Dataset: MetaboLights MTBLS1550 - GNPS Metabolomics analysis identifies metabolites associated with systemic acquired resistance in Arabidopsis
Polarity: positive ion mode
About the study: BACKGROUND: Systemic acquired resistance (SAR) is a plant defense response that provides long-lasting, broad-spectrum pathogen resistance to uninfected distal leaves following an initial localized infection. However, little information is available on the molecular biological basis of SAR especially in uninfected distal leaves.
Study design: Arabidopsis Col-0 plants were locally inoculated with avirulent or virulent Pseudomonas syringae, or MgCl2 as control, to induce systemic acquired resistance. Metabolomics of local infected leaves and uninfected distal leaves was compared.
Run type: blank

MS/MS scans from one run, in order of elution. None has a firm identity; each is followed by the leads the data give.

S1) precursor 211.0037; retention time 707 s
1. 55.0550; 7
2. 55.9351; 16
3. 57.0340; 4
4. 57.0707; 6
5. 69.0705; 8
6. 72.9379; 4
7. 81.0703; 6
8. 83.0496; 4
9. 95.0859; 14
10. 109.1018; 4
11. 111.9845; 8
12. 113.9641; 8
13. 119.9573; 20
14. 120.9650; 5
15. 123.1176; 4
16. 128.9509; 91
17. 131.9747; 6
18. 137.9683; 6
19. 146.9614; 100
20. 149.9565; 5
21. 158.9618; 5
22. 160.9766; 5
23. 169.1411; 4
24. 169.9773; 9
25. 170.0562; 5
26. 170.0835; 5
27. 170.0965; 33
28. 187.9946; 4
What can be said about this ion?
Likely inorganic or metal-containing ion.

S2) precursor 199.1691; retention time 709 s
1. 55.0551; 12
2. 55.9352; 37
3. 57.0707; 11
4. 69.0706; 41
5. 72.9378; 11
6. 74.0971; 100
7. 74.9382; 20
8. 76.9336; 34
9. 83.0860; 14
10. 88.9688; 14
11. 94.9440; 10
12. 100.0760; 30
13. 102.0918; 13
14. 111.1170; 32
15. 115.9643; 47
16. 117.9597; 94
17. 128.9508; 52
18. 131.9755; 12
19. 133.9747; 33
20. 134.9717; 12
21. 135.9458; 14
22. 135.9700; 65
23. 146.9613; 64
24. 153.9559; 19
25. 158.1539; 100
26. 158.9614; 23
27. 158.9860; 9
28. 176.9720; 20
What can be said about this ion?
C12H23O2+; most likely C12H22O2 as [M+H]+. No structure assigned. Some main peaks are unassigned, so the spectrum may be mixed.

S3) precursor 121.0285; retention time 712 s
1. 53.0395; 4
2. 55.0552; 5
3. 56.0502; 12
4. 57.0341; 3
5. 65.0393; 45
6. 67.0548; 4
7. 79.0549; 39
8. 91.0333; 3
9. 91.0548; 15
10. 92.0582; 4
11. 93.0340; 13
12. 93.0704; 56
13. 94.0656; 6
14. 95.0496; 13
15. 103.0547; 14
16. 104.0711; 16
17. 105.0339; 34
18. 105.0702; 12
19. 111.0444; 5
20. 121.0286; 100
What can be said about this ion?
The ion is C7H5O2+. May be an in-source fragment.

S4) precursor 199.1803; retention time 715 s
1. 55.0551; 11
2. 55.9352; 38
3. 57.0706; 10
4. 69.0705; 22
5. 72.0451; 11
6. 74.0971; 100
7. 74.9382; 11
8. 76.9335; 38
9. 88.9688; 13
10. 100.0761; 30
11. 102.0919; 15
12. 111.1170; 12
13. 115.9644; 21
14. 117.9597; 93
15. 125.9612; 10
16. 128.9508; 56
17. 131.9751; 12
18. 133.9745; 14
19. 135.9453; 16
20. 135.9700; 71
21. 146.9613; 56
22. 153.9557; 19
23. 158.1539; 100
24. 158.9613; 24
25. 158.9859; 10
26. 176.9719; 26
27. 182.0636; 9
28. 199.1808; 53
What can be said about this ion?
Tentative composition C11H23N2O+. Some main peaks are unassigned, so the spectrum may be mixed.

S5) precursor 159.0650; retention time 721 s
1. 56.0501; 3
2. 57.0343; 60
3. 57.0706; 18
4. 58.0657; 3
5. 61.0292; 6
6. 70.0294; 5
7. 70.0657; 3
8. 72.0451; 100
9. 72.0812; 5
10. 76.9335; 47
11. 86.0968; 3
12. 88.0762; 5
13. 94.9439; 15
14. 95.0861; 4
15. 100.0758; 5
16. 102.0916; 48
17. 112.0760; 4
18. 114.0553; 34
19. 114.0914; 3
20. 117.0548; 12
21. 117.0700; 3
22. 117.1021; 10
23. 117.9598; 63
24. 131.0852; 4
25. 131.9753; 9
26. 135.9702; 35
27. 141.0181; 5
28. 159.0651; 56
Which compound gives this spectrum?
Tentative composition C7H11O4+. This spectrum alone may not be enough to confirm it.

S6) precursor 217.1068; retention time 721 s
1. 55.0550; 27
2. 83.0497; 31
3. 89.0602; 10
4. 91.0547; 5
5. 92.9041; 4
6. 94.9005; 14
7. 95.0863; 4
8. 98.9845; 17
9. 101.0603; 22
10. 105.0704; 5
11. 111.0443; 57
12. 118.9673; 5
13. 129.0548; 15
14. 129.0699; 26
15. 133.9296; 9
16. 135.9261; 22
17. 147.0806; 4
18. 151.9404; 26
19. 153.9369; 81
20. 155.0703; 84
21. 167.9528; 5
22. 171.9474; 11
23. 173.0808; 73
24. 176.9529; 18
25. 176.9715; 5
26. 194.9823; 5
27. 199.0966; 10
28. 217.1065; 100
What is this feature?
[M+H]+ of C10H16O5; best candidate, uncertain: Lactone G (AA-DEG), O=C1CCCCC(=O)OCCOCCO1.
Peak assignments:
- 217.1065 precursor
- 199.0966 C10H15O4+ (loss of H2O)
- 173.0808 C8H13O4+ (loss of C2H4O)
- 155.0703 C8H11O3+ (loss of C2H6O2)
- 129.0548 C6H9O3+ (loss of C4H8O2)
- 111.0443 C6H7O2+ (loss of C4H10O3)
- 105.0704 C8H9+ (loss of C2H8O5)
- 101.0603 C5H9O2+ (loss of C5H8O3)
- 95.0863 C7H11+ (loss of C3H6O5)
- 91.0547 C7H7+ (loss of C3H10O5)
- 89.0602 C4H9O2+ (loss of C6H8O3)
- 83.0497 C5H7O+ (loss of C5H10O4)
- 55.0550 C4H7+ (loss of C6H10O5)
Chance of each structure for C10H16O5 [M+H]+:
- Lactone G (AA-DEG), O=C1CCCCC(=O)OCCOCCO1, p=0.64
- other, p=0.36

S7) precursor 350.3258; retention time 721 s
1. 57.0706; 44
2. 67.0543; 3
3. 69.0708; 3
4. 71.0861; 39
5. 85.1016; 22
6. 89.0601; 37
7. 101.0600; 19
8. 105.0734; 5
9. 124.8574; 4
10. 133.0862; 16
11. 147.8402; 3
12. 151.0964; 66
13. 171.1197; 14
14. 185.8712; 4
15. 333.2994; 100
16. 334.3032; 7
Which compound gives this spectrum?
[M+NH4]+ of C19H40O4; a weak lead is 2-[2-(2-tridecoxyethoxy)ethoxy]ethanol, CCCCCCCCCCCCCOCCOCCOCCO or something close to it.
Peak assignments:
- 333.2994 C19H41O4+ (loss of NH3)
- 151.0964 C6H15O4+ (loss of C13H29N)
- 101.0600 C5H9O2+
- 85.1016 C6H13+
- 71.0861 C5H11+
- 57.0706 C4H9+
Chance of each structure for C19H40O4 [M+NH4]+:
- 2-[2-(2-tridecoxyethoxy)ethoxy]ethanol, CCCCCCCCCCCCCOCCOCCOCCO, p=0.35
- 2-[2-[2-(11-methyldodecoxy)ethoxy]ethoxy]ethanol, CC(C)CCCCCCCCCCOCCOCCOCCO, p=0.05
- other, p=0.60

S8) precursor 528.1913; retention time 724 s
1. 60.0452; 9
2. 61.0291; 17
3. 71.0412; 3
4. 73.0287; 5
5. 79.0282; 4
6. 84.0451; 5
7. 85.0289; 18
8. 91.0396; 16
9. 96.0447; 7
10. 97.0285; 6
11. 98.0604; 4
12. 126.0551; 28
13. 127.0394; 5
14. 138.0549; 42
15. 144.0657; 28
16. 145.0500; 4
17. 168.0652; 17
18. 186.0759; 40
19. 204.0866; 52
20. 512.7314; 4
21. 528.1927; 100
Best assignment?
[M+H-H2O]+ of C20H35NO16; a weak lead is beta-Galp-(1->4)-Glcp-(1->3)-GalpNAc, CC(=O)NC1C(O)OC(CO)C(O)C1OC1OC(CO)C(OC2OC(CO)C(O)C(O)C2O)C(O)C1O or something close to it. Likely class: Organooxygen compounds.
Peak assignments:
- 528.1927 precursor
- 204.0866 C8H14NO5+
- 186.0759 C8H12NO4+
- 168.0652 C8H10NO3+
- 145.0500 C6H9O4+
- 144.0657 C6H10NO3+
- 138.0549 C7H8NO2+
- 127.0394 C6H7O3+
- 126.0551 C6H8NO2+
- 98.0604 C5H8NO+
- 97.0285 C5H5O2+
- 96.0447 C5H6NO+
- 91.0396 C3H7O3+
- 85.0289 C4H5O2+
- 84.0451 C4H6NO+
- 73.0287 C3H5O2+
- 61.0291 C2H5O2+
- 60.0452 C2H6NO+

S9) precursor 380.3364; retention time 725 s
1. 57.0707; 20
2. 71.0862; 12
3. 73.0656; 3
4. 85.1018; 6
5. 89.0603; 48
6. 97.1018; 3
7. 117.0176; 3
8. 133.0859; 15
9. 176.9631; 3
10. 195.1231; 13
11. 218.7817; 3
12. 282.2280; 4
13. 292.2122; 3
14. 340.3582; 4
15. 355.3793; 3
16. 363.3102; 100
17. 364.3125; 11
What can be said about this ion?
[M+NH4]+ of C20H42O5; probably 3,6,9,12-Tetraoxatetracosan-1-ol, CCCCCCCCCCCCOCCOCCOCCOCCO or a near isomer. Likely class: Organooxygen compounds.
Peak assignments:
- 363.3102 C20H43O5+ (loss of NH3)
- 195.1231 C8H19O5+ (loss of C12H27N)
- 85.1018 C6H13+
- 71.0862 C5H11+
- 57.0707 C4H9+
Chance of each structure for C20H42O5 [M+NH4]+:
- 3,6,9,12-Tetraoxatetracosan-1-ol, CCCCCCCCCCCCOCCOCCOCCOCCO, p=0.76
- 2-[2-[2-[2-(9-methylundecoxy)ethoxy]ethoxy]ethoxy]ethanol, CCC(C)CCCCCCCCOCCOCCOCCOCCO, p=0.03
- 2-[2-[2-[2-(10-methylundecoxy)ethoxy]ethoxy]ethoxy]ethanol, CC(C)CCCCCCCCCOCCOCCOCCOCCO, p=0.03
- other, p=0.18

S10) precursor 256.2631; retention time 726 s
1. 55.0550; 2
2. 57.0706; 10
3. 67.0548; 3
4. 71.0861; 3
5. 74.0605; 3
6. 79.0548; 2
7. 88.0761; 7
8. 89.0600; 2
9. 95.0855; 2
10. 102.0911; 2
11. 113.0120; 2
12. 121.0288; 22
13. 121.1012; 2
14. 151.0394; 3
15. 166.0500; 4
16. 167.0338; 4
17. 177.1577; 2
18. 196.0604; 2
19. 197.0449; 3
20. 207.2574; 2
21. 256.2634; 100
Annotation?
Tentative composition C16H34NO+. This spectrum alone may not be enough to confirm it.

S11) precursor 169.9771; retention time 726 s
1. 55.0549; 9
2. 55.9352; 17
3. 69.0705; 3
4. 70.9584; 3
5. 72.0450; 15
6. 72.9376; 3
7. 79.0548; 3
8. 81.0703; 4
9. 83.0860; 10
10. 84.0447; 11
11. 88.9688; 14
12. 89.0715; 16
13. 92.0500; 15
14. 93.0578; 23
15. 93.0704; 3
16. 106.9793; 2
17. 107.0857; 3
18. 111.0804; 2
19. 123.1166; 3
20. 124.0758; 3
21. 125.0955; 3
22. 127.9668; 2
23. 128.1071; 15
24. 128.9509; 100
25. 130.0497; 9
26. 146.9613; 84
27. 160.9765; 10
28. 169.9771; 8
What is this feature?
Likely inorganic or metal-containing ion.

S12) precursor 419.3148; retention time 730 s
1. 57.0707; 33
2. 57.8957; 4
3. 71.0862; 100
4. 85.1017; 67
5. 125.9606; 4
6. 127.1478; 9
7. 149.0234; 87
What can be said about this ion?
C26H43O4+; most likely C26H42O4 as [M+H]+. No structure assigned. Likely class: Benzene and substituted derivatives.
Peak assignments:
- 149.0234 C8H5O3+
- 127.1478 C9H19+
- 85.1017 C6H13+
- 71.0862 C5H11+
- 57.0707 C4H9+
Chance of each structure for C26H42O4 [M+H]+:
- Diisononyl phthalate, CC(C)CCCCCCOC(=O)c1ccccc1C(=O)OCCCCCCC(C)C, p=0.30
- Bis(3,5,5-trimethylhexyl) phthalate, CC(CCOC(=O)c1ccccc1C(=O)OCCC(C)CC(C)(C)C)CC(C)(C)C, p=0.05
- bis(2,4-dimethylheptyl) benzene-1,2-dicarboxylate, CCCC(C)CC(C)COC(=O)c1ccccc1C(=O)OCC(C)CC(C)CCC, p=0.03
- other, p=0.62

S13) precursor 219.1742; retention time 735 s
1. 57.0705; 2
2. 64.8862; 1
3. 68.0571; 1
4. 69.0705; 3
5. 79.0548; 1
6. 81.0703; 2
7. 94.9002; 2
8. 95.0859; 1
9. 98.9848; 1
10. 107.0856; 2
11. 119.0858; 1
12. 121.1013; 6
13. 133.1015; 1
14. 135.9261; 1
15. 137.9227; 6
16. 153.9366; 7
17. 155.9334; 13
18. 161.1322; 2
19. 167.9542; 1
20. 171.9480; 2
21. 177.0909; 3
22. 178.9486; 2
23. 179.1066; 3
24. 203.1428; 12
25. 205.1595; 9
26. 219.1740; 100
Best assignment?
Tentative composition C15H23O+. Likely class: Prenol lipids.
Peak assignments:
- 219.1740 precursor
- 205.1595 C14H21O+ (loss of CH2)
- 203.1428 C14H19O+ (loss of CH4)
- 161.1322 C12H17+ (loss of C3H6O)
- 133.1015 C10H13+ (loss of C5H10O)
- 121.1013 C9H13+ (loss of C6H10O)
- 119.0858 C9H11+ (loss of C6H12O)
- 107.0856 C8H11+ (loss of C7H12O)
- 95.0859 C7H11+ (loss of C8H12O)
- 81.0703 C6H9+ (loss of C9H14O)
- 79.0548 C6H7+ (loss of C9H16O)
- 69.0705 C5H9+ (loss of C10H14O)
- 57.0705 C4H9+ (loss of C11H14O)
Chance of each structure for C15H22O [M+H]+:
- beta-Sinensal, C=CC(=C)CCC=C(C)CCC=C(C)C=O, p=0.25
- other, p=0.75

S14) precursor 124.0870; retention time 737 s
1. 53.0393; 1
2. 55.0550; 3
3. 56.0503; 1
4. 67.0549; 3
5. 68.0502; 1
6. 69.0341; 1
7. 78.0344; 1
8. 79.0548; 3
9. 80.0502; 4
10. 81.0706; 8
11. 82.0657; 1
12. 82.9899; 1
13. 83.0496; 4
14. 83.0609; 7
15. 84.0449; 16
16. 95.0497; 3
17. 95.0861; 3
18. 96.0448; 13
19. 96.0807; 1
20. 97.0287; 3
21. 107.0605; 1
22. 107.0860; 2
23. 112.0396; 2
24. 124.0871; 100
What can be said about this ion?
Tentative composition C6H10N3+.

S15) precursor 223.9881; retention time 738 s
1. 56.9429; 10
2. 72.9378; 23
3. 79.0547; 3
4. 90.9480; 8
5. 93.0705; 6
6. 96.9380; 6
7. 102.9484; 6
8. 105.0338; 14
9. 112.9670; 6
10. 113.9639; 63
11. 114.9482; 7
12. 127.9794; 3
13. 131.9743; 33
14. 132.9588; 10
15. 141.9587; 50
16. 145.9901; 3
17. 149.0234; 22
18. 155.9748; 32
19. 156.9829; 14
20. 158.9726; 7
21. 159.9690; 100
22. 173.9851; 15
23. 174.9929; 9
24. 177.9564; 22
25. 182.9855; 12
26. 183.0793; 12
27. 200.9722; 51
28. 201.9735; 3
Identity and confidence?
Likely inorganic or metal-containing ion.

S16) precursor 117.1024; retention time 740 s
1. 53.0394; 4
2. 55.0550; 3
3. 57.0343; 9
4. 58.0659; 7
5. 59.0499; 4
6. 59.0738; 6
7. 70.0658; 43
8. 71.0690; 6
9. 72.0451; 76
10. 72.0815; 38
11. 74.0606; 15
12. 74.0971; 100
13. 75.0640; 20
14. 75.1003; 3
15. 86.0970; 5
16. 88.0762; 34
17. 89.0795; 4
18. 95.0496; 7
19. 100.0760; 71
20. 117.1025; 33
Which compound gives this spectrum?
[M+H]+ of C5H12N2O; best candidate, uncertain: 1,1-diethylurea, CCN(CC)C(N)=O. Likely class: Organic carbonic acids and derivatives.
Peak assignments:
- 117.1025 precursor
- 100.0760 C5H10NO+ (loss of NH3)
- 88.0762 C4H10NO+ (loss of CH3N)
- 74.0971 C4H12N+ (loss of HNCO)
- 74.0606 C3H8NO+ (loss of C2H5N)
- 72.0815 C4H10N+ (loss of CH3NO)
- 72.0451 C3H6NO+ (loss of C2H7N)
- 70.0658 C4H8N+ (loss of CH5NO)
- 59.0499 C3H7O+ (loss of C2H6N2)
- 58.0659 C3H8N+ (loss of C2H5NO)
- 57.0343 C3H5O+ (loss of C2H8N2)
Chance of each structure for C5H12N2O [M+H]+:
- 1,1-diethylurea, CCN(CC)C(N)=O, p=0.70
- other, p=0.30

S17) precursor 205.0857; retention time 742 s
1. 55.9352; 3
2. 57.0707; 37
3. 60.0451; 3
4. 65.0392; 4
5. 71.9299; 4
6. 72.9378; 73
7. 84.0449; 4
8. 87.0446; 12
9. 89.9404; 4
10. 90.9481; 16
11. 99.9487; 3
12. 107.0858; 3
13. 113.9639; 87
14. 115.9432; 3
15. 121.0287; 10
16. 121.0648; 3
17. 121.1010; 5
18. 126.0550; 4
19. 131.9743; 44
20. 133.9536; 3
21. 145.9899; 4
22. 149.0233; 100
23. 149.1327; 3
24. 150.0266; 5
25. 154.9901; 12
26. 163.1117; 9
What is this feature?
[M+H-H2O]+ of C12H14O4; probably Monobutyl phthalate, CCCCOC(=O)c1ccccc1C(=O)O or a near isomer. Some main peaks are unassigned, so the spectrum may be mixed.

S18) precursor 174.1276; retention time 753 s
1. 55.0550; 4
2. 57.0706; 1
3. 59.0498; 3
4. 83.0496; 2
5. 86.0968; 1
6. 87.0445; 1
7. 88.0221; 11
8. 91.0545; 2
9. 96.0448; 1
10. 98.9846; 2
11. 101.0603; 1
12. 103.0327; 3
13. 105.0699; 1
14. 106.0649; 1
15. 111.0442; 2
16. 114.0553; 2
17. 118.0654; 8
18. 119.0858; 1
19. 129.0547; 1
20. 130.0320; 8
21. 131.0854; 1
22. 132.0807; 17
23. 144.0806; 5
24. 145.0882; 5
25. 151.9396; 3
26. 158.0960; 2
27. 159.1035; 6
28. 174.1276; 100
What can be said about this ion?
C12H16N+; most likely C12H15N as [M+H]+. No structure assigned.
Peak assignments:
- 174.1276 precursor
- 159.1035 C11H13N+•
- 158.0960 C11H12N+ (loss of CH4)
- 145.0882 C10H11N+•
- 144.0806 C10H10N+ (loss of C2H6)
- 132.0807 C9H10N+ (loss of C3H6)
- 131.0854 C10H11+ (loss of C2H5N)
- 119.0858 C9H11+ (loss of C3H5N)
- 118.0654 C8H8N+ (loss of C4H8)
- 106.0649 C7H8N+ (loss of C5H8)
- 105.0699 C8H9+ (loss of C4H7N)
- 91.0545 C7H7+ (loss of C5H9N)
- 86.0968 C5H12N+ (loss of C7H4)
- 57.0706 C4H9+ (loss of C8H7N)
- 55.0550 C4H7+ (loss of C8H9N)
Chance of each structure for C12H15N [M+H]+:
- 2,2,4-Trimethyl-1,2-dihydroquinoline, CC1=CC(C)(C)Nc2ccccc21, p=0.13
- other, p=0.87

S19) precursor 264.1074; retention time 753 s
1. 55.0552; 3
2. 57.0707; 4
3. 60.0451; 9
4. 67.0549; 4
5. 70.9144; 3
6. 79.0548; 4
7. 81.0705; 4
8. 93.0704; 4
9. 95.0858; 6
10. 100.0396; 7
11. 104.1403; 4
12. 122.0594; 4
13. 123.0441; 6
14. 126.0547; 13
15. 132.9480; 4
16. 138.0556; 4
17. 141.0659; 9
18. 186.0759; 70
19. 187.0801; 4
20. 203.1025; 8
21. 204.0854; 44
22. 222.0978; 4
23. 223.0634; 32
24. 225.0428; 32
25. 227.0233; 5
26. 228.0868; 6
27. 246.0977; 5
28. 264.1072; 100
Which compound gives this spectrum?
C10H18NO7+; most likely C10H17NO7 as [M+H]+. No structure assigned.
